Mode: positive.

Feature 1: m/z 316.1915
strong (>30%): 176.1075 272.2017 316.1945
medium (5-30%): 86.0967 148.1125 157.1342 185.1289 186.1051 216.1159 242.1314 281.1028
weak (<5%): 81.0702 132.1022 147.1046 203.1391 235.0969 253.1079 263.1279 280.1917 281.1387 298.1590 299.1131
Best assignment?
Best ion formula, uncertain: C19H26NO3+. Observed at 4.2 min.
Annotated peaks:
- m/z 86.0967 C5H12N+
- m/z 148.1125 C10H14N+
- m/z 176.1075 C11H14NO+
- m/z 242.1314 C16H18O2+•
- m/z 272.2017 C18H26NO+
- m/z 316.1945 precursor

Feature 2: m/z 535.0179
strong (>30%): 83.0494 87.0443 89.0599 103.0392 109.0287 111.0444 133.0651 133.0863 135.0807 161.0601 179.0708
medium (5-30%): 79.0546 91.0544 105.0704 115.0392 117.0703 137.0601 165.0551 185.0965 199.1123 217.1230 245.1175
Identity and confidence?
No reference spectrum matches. Formula: undetermined. Fragments with one fitting formula: 137.0601 C8H9O2+, 135.0807 C9H11O+, 133.0863 C6H13O3+, 117.0703 C9H9+, 115.0392 C5H7O3+, 111.0444 C6H7O2+, 109.0287 C6H5O2+, 105.0704 C8H9+, 103.0392 C4H7O3+, 91.0544 C7H7+, 89.0599 C4H9O2+, 87.0443 C4H7O2+, 83.0494 C5H7O+, 79.0546 C6H7+. Observed at 4.2 min.

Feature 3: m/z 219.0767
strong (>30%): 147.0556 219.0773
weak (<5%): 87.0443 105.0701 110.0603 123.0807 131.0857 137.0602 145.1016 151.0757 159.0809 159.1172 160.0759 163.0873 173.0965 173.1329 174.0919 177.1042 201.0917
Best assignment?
[M+H]+ of C11H10N2O3; a weak lead is O=C(O)CCn1cnc2ccccc2c1=O or something close to it. Observed at 4.2 min.
Chance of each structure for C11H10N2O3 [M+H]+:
- O=C(O)CCn1cnc2ccccc2c1=O 0.13
- other 0.87
Annotated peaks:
- m/z 123.0807 C8H11O+
- m/z 147.0556 C8H7N2O+
- m/z 151.0757 C9H11O2+
- m/z 219.0773 precursor

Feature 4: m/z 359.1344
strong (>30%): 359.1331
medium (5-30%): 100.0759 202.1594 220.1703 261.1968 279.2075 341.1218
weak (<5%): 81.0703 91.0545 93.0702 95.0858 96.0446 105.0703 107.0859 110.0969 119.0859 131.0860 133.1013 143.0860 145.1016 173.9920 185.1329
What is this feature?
Best ion formula, uncertain: C16H23O9+. Another ion of the same compound would help confirm this. Observed at 4.5 min.

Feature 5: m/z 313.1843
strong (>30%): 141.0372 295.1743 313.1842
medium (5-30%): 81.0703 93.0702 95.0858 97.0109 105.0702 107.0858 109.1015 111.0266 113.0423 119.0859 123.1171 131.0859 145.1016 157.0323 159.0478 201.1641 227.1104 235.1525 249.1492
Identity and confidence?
Best ion formula, uncertain: C17H29O3S+. This scan alone may not settle the call. Observed at 4.5 min.
Annotated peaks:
- m/z 81.0703 C6H9+
- m/z 93.0702 C7H9+
- m/z 95.0858 C7H11+
- m/z 97.0109 C5H5S+
- m/z 105.0702 C8H9+
- m/z 107.0858 C8H11+
- m/z 109.1015 C8H13+
- m/z 111.0266 C6H7S+
- m/z 113.0423 C6H9S+
- m/z 119.0859 C9H11+
- m/z 123.1171 C9H15+
- m/z 131.0859 C10H11+
- m/z 141.0372 C7H9OS+
- m/z 145.1016 C11H13+
- m/z 157.0323 C7H9O2S+
- m/z 159.0478 C7H11O2S+
- m/z 201.1641 C15H21+
- m/z 227.1104 C12H19O2S+
- m/z 235.1525 C15H23S+
- m/z 249.1492 C15H21O3+
- m/z 313.1842 precursor

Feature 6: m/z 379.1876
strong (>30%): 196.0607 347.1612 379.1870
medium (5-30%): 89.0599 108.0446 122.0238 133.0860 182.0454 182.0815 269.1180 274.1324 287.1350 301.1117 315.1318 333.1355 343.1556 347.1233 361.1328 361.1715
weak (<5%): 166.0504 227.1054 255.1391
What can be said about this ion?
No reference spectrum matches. Formula: undetermined. Losses from the precursor: CH4O to 347.1612. Fragments with one fitting formula: 133.0860 C6H13O3+, 108.0446 C6H6NO+, 89.0599 C4H9O2+. Observed at 4.6 min.

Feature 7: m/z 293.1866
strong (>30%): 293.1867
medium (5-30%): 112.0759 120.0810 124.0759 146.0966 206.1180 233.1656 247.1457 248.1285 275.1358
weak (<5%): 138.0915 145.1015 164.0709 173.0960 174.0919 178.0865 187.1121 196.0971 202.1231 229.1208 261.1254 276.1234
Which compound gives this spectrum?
Best ion formula, uncertain: C16H25N2O3+. Another ion of the same compound would help confirm this. Observed at 4.7 min.
Annotated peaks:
- m/z 112.0759 C6H10NO+
- m/z 120.0810 C8H10N+
- m/z 124.0759 C7H10NO+
- m/z 138.0915 C8H12NO+
- m/z 145.1015 C11H13+
- m/z 146.0966 C10H12N+
- m/z 164.0709 C9H10NO2+
- m/z 173.0960 C12H13O+
- m/z 174.0919 C11H12NO+
- m/z 178.0865 C10H12NO2+
- m/z 187.1121 C13H15O+
- m/z 196.0971 C10H14NO3+
- m/z 202.1231 C13H16NO+
- m/z 206.1180 C12H16NO2+
- m/z 233.1656 C14H21N2O+
- m/z 248.1285 C14H18NO3+
- m/z 293.1867 precursor

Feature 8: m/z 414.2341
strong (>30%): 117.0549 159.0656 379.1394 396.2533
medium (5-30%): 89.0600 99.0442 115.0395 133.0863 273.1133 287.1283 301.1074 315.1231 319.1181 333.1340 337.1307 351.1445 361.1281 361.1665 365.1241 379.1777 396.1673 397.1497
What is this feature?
Composition C17H36NO10+; not identified further. This scan alone may not settle the call. Observed at 4.8 min.

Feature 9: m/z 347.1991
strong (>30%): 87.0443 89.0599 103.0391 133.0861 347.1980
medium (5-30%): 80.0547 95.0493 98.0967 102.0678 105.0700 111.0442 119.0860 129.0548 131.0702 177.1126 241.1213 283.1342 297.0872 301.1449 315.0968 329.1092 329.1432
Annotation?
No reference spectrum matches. Formula: undetermined. Fragments with one fitting formula: 133.0861 C6H13O3+, 131.0702 C6H11O3+, 129.0548 C6H9O3+, 119.0860 C9H11+, 111.0442 C6H7O2+, 105.0700 C8H9+, 103.0391 C4H7O3+, 98.0967 C6H12N+, 95.0493 C6H7O+, 89.0599 C4H9O2+, 87.0443 C4H7O2+. Observed at 4.9 min.

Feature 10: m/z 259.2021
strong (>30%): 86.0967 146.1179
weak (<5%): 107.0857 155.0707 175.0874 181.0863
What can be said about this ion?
[M+H]+ of C13H26N2O3; a weak lead is Leu-leu-ome, COC(=O)C(CC(C)C)NC(=O)C(N)CC(C)C or something close to it. Likely class: Carboxylic acids and derivatives. Observed at 5.0 min.
Chance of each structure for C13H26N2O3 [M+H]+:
- Leu-leu-ome, COC(=O)C(CC(C)C)NC(=O)C(N)CC(C)C 0.51
- other 0.49
Annotated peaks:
- m/z 86.0967 C5H12N+
- m/z 146.1179 C7H16NO2+

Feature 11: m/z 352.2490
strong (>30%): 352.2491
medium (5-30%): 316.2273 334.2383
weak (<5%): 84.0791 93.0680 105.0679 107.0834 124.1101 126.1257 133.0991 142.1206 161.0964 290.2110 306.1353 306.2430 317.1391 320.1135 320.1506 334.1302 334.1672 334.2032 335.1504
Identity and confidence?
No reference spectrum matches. Candidate ion formulas, none certain: C20H34NO4+ (30% of fragment height). The first would be C20H33NO4 as [M+H]+. Assuming C20H34NO4+: fragments: 334.2383 C20H32NO3+, 316.2273 C20H30NO2+, 306.2430 C19H32NO2+, 161.0964 C11H13O+. Losses from the precursor: H2O to 334.2383, 2 H2O to 316.2273. Observed at 5.1 min.

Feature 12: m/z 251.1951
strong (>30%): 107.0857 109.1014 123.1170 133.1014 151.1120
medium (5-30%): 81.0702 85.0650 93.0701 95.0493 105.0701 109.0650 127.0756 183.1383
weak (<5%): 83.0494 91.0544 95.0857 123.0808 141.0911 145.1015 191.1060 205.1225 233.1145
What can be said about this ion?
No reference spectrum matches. Formula: undetermined. Observed at 5.3 min.

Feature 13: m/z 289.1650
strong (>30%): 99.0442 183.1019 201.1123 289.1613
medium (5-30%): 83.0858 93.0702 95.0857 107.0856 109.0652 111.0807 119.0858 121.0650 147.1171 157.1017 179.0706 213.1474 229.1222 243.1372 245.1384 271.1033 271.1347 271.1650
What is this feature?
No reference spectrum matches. Candidate ion formulas, none certain: C14H25O6+ (72% of fragment height). The first would be C14H24O6 as [M+H]+. Assuming C14H25O6+: peaks explained: 245.1384 C12H21O5+, 201.1123 C10H17O4+, 183.1019 C10H15O3+, 157.1017 C12H13+, 147.1171 C11H15+, 121.0650 C8H9O+, 119.0858 C9H11+, 111.0807 C7H11O+, 109.0652 C7H9O+, 107.0856 C8H11+, 99.0442 C5H7O2+, 95.0857 C7H11+, 93.0702 C7H9+, 83.0858 C6H11+. Observed at 5.3 min.

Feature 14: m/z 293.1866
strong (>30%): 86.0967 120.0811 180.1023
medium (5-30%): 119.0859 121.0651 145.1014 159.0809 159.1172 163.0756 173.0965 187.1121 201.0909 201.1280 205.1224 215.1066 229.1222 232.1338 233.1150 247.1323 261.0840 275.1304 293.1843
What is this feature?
[M+H]+ of C16H24N2O3; a weak lead is COC(=O)C(Cc1ccccc1)NC(=O)C(N)CC(C)C or something close to it. Likely class: Carboxylic acids and derivatives. Observed at 5.5 min.
Chance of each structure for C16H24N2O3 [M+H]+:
- COC(=O)C(Cc1ccccc1)NC(=O)C(N)CC(C)C 0.39
- other 0.61
Annotated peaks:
- m/z 86.0967 C5H12N+
- m/z 119.0859 C9H11+
- m/z 120.0811 C8H10N+
- m/z 121.0651 C8H9O+
- m/z 145.1014 C11H13+
- m/z 159.0809 C11H11O+
- m/z 159.1172 C12H15+
- m/z 163.0756 C10H11O2+
- m/z 173.0965 C12H13O+
- m/z 180.1023 C10H14NO2+
- m/z 187.1121 C13H15O+
- m/z 201.0909 C13H13O2+
- m/z 201.1280 C14H17O+
- m/z 205.1224 C13H17O2+
- m/z 215.1066 C14H15O2+
- m/z 229.1222 C15H17O2+
- m/z 232.1338 C14H18NO2+
- m/z 293.1843 precursor

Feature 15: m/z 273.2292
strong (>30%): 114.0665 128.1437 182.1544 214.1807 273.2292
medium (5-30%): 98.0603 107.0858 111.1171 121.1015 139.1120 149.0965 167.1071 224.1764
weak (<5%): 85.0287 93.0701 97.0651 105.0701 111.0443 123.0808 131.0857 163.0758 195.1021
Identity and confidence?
C13H29N4O2+; most likely C13H28N4O2 as [M+H]+. No structure assigned. Observed at 5.6 min.
Annotated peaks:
- m/z 98.0603 C5H8NO+
- m/z 107.0858 C8H11+
- m/z 111.0443 C6H7O2+
- m/z 111.1171 C8H15+
- m/z 114.0665 C4H8N3O+
- m/z 121.1015 C9H13+
- m/z 128.1437 C8H18N+
- m/z 139.1120 C9H15O+
- m/z 149.0965 C10H13O+
- m/z 182.1544 C11H20NO+
- m/z 214.1807 C12H24NO2+
- m/z 224.1764 C12H22N3O+
- m/z 273.2292 precursor

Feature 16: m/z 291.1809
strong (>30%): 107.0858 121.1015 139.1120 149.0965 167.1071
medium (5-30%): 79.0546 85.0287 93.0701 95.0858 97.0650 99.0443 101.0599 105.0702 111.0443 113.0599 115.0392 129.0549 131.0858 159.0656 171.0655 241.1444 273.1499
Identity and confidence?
C14H27O6+; most likely C14H26O6 as [M+H]+. No structure assigned. Observed at 5.7 min.
Annotated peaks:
- m/z 79.0546 C6H7+
- m/z 85.0287 C4H5O2+
- m/z 93.0701 C7H9+
- m/z 95.0858 C7H11+
- m/z 97.0650 C6H9O+
- m/z 99.0443 C5H7O2+
- m/z 101.0599 C5H9O2+
- m/z 105.0702 C8H9+
- m/z 107.0858 C8H11+
- m/z 111.0443 C6H7O2+
- m/z 113.0599 C6H9O2+
- m/z 115.0392 C5H7O3+
- m/z 121.1015 C9H13+
- m/z 129.0549 C6H9O3+
- m/z 131.0858 C10H11+
- m/z 139.1120 C9H15O+
- m/z 149.0965 C10H13O+
- m/z 159.0656 C7H11O4+
- m/z 241.1444 C13H21O4+

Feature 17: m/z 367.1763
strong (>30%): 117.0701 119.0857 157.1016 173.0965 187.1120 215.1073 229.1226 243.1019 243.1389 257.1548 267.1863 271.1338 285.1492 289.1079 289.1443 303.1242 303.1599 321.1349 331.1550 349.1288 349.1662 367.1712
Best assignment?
C19H27O7+; most likely C19H26O7 as [M+H]+. No structure assigned. This scan alone may not settle the call. Observed at 5.8 min.
Annotated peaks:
- m/z 117.0701 C9H9+
- m/z 119.0857 C9H11+
- m/z 157.1016 C12H13+
- m/z 173.0965 C12H13O+
- m/z 187.1120 C13H15O+
- m/z 215.1073 C14H15O2+
- m/z 229.1226 C15H17O2+
- m/z 243.1389 C16H19O2+
- m/z 257.1548 C17H21O2+
- m/z 271.1338 C17H19O3+
- m/z 285.1492 C18H21O3+
- m/z 289.1079 C16H17O5+
- m/z 289.1443 C17H21O4+
- m/z 303.1242 C17H19O5+
- m/z 303.1599 C18H23O4+
- m/z 331.1550 C19H23O5+
- m/z 349.1662 C19H25O6+

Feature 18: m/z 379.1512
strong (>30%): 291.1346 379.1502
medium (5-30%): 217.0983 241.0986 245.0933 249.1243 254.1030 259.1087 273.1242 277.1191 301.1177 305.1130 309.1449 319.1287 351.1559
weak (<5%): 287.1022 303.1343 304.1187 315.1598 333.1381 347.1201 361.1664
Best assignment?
Best ion formula, uncertain: C18H23N2O7+. Observed at 6.0 min.
Annotated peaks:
- m/z 217.0983 C12H13N2O2+
- m/z 241.0986 C14H13N2O2+
- m/z 245.0933 C13H13N2O3+
- m/z 249.1243 C13H17N2O3+
- m/z 254.1030 C12H16NO5+
- m/z 259.1087 C14H15N2O3+
- m/z 273.1242 C15H17N2O3+
- m/z 277.1191 C14H17N2O4+
- m/z 287.1022 C15H15N2O4+
- m/z 291.1346 C15H19N2O4+
- m/z 303.1343 C16H19N2O4+
- m/z 304.1187 C16H18NO5+
- m/z 305.1130 C15H17N2O5+
- m/z 309.1449 C15H21N2O5+
- m/z 319.1287 C16H19N2O5+
- m/z 351.1559 C17H23N2O6+
- m/z 379.1502 precursor

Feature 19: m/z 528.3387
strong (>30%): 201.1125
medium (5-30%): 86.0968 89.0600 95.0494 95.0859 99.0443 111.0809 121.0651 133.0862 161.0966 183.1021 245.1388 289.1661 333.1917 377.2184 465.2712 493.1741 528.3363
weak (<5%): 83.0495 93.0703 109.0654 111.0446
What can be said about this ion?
C24H50NO11+; most likely C24H46O11 as [M+NH4]+. No structure assigned. Observed at 6.0 min.
Annotated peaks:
- m/z 83.0495 C5H7O+
- m/z 89.0600 C4H9O2+
- m/z 93.0703 C7H9+
- m/z 95.0494 C6H7O+
- m/z 95.0859 C7H11+
- m/z 99.0443 C5H7O2+
- m/z 109.0654 C7H9O+
- m/z 111.0446 C6H7O2+
- m/z 111.0809 C7H11O+
- m/z 121.0651 C8H9O+
- m/z 133.0862 C6H13O3+
- m/z 161.0966 C11H13O+
- m/z 183.1021 C10H15O3+
- m/z 201.1125 C10H17O4+
- m/z 245.1388 C12H21O5+
- m/z 289.1661 C14H25O6+
- m/z 465.2712 C22H41O10+
- m/z 528.3363 precursor

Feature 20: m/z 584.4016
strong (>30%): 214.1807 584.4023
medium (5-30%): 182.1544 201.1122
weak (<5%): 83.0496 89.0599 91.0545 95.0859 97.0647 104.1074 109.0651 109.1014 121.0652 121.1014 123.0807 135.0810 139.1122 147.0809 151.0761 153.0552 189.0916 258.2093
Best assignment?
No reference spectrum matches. Candidate ion formulas, none certain: C28H58NO11+ (97% of fragment height). Assuming C28H58NO11+: main product ions: 214.1807 C12H24NO2+, 201.1122 C10H17O4+, 182.1544 C11H20NO+, 89.0599 C4H9O2+. Observed at 6.0 min.

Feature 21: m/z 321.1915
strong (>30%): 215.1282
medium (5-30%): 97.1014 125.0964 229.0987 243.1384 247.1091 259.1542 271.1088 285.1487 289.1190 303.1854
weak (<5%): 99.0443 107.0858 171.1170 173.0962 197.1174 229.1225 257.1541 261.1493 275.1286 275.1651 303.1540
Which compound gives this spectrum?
Best ion formula, uncertain: C15H29O7+. Observed at 6.1 min.
Annotated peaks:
- m/z 97.1014 C7H13+
- m/z 99.0443 C5H7O2+
- m/z 107.0858 C8H11+
- m/z 125.0964 C8H13O+
- m/z 173.0962 C12H13O+
- m/z 215.1282 C11H19O4+
- m/z 259.1542 C13H23O5+

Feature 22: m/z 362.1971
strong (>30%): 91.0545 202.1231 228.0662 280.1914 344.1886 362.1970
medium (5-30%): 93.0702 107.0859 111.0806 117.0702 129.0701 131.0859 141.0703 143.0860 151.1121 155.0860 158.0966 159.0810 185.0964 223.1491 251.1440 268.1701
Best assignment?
Composition C20H28NO5+; not identified further. Observed at 6.1 min.
Annotated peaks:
- m/z 91.0545 C7H7+
- m/z 93.0702 C7H9+
- m/z 107.0859 C8H11+
- m/z 111.0806 C7H11O+
- m/z 117.0702 C9H9+
- m/z 129.0701 C10H9+
- m/z 131.0859 C10H11+
- m/z 141.0703 C11H9+
- m/z 143.0860 C11H11+
- m/z 151.1121 C10H15O+
- m/z 155.0860 C12H11+
- m/z 158.0966 C11H12N+
- m/z 159.0810 C11H11O+
- m/z 185.0964 C13H13O+
- m/z 202.1231 C13H16NO+
- m/z 223.1491 C17H19+
- m/z 251.1440 C18H19O+
- m/z 268.1701 C18H22NO+
- m/z 280.1914 C16H26NO3+
- m/z 362.1970 precursor

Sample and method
Source given for the study: environmental samples
Mass spectrometer: Q Exactive
Sample: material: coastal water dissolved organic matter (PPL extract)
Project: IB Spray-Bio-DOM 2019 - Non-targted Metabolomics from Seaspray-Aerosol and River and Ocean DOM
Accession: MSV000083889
